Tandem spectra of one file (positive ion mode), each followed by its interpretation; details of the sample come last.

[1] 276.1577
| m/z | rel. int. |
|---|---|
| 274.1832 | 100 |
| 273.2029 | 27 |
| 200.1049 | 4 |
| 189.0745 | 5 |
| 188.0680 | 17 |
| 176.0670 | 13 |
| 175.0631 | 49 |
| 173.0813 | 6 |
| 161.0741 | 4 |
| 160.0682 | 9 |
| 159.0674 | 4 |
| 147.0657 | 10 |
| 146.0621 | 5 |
Likely formula C16H21NO3 ([M+H]+, ion C16H22NO3+). Some main peaks are unassigned, so the spectrum may be mixed. RT = 4.4 min

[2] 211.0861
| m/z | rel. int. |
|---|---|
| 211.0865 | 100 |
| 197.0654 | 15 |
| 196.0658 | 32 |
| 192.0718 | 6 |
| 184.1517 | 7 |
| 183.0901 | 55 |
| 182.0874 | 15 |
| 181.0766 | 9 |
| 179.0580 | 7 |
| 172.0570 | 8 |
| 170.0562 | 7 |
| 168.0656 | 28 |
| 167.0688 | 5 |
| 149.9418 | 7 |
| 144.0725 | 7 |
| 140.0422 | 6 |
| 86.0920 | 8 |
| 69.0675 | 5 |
Likely formula C13H10N2O ([M+H]+, ion C13H11N2O+). RT = 1.8 min

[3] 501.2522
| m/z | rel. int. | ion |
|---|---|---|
| 484.2977 | 18 |  |
| 399.1989 | 19 |  |
| 337.2250 | 47 |  |
| 329.1812 | 14 | C14H25N4O5+ |
| 301.1933 | 22 |  |
| 261.1208 | 28 |  |
| 252.1378 | 20 | C17H18NO+ |
| 245.1260 | 37 |  |
| 233.1274 | 34 | C13H17N2O2+ |
| 231.1191 | 15 |  |
| 230.1122 | 100 | C9H16N3O4+ |
| 229.0970 | 51 | C13H13N2O2+ |
| 217.1371 | 23 |  |
| 213.0861 | 28 |  |
| 184.0803 | 21 |  |
| 183.1489 | 26 | C10H19N2O+ |
| 155.0800 | 32 |  |
| 136.0758 | 16 | C8H10NO+ |
Best ion formula, uncertain: C24H33N6O6+. The call may need more than this one scan. RT = 2.8 min.
Possible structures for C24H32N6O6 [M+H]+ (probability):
CC(O)C(NC(=O)C(N)Cc1cnc[nH]1)C(=O)N1CCCC1C(=O)NC(Cc1ccccc1)C(=O)O (in silico): 0.11
none of these: 0.89

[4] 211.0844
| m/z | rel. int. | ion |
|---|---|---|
| 211.0869 | 77 | C13H11N2O+ precursor |
| 197.0712 | 15 | C12H9N2O+ (CH2 lost) |
| 196.0623 | 52 |  |
| 193.0713 | 4 |  |
| 184.0918 | 15 |  |
| 183.0925 | 28 | C12H11N2+ (CO lost) |
| 182.0844 | 12 |  |
| 179.0580 | 4 |  |
| 169.8461 | 3 |  |
| 169.0724 | 11 |  |
| 168.0670 | 100 |  |
| 156.0626 | 4 |  |
| 154.0754 | 3 |  |
| 143.0375 | 4 |  |
| 142.0558 | 5 |  |
[M+H]+ of C13H10N2O, probably Pyocyanin, C[n+]1c2ccccc2nc2c([O-])cccc21. Class: Diazanaphthalenes. RT = 1.6 min.
Possible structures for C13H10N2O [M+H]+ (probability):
Pyocyanin, C[n+]1c2ccccc2nc2c([O-])cccc21: 0.90
none of these: 0.10

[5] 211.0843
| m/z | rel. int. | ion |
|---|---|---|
| 211.0861 | 84 | C13H11N2O+ precursor |
| 197.0685 | 16 |  |
| 196.0631 | 35 |  |
| 192.0805 | 4 |  |
| 184.0942 | 11 |  |
| 183.0909 | 37 | C12H11N2+ (CO lost) |
| 182.0879 | 10 |  |
| 181.0734 | 4 |  |
| 169.0746 | 15 |  |
| 168.0687 | 100 |  |
| 167.0570 | 4 |  |
| 156.0596 | 3 |  |
| 154.0753 | 3 |  |
| 144.0685 | 4 |  |
| 110.0594 | 3 |  |
| 92.0465 | 3 |  |
| 90.0456 | 4 |  |
| 84.0812 | 3 |  |
[M+H]+ of C13H10N2O, probably Pyocyanin, C[n+]1c2ccccc2nc2c([O-])cccc21. Class: Diazanaphthalenes. RT = 1.6 min.
Possible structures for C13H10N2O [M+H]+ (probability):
Pyocyanin, C[n+]1c2ccccc2nc2c([O-])cccc21: 0.89
none of these: 0.11

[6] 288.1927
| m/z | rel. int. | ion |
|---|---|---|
| 286.1804 | 49 |  |
| 270.1847 | 7 | C18H24NO+ (H2O lost) |
| 198.0917 | 22 |  |
| 188.0684 | 9 | C11H10NO2+ |
| 186.0831 | 18 |  |
| 185.0824 | 8 |  |
| 184.0742 | 24 |  |
| 183.0663 | 7 |  |
| 176.0665 | 10 |  |
| 175.0615 | 24 |  |
| 173.0830 | 7 |  |
| 172.0744 | 28 | C11H10NO+ |
| 162.0552 | 26 | C9H8NO2+ |
| 160.0704 | 12 |  |
| 159.0667 | 100 |  |
| 158.0608 | 13 | C10H8NO+ |
| 146.0584 | 8 | C9H8NO+ |
| 130.0668 | 6 | C9H8N+ |
Best ion formula, uncertain: C18H26NO2+. RT = 4.2 min

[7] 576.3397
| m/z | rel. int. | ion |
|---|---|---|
| 463.2376 | 10 | C26H31N4O4+ |
| 461.2815 | 12 |  |
| 391.2339 | 9 | C20H31N4O4+ |
| 346.1890 | 11 |  |
| 327.2118 | 14 | C13H31N2O7+ |
| 326.2107 | 26 |  |
| 319.2222 | 13 | C15H31N2O5+ |
| 286.1636 | 9 |  |
| 251.1483 | 73 |  |
| 229.1509 | 12 |  |
| 228.0985 | 12 | C9H14N3O4+ |
| 224.1587 | 20 |  |
| 223.1546 | 100 |  |
| 211.1443 | 94 | C11H19N2O2+ |
| 206.1371 | 12 |  |
| 183.1464 | 31 |  |
| 178.1287 | 15 | C5H16N5O2+ |
| 110.0710 | 19 | C5H8N3+ |
Best ion formula, uncertain: C29H46N5O7+. Another ion of the same compound would help confirm this. RT = 2.6 min

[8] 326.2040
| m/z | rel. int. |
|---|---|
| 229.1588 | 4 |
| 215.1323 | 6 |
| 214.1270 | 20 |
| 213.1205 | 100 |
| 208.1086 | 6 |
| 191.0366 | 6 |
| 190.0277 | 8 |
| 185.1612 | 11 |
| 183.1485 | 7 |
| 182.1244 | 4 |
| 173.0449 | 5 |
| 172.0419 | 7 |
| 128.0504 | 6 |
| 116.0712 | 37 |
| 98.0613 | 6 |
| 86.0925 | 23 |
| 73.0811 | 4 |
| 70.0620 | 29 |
Ion formula C16H28N3O4+; adduct and structure open. Some main peaks are unassigned, so the spectrum may be mixed. RT = 2.0 min

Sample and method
Sample origin: Pseudomonas aeruginosa
Instrument: microTOF LC
Sample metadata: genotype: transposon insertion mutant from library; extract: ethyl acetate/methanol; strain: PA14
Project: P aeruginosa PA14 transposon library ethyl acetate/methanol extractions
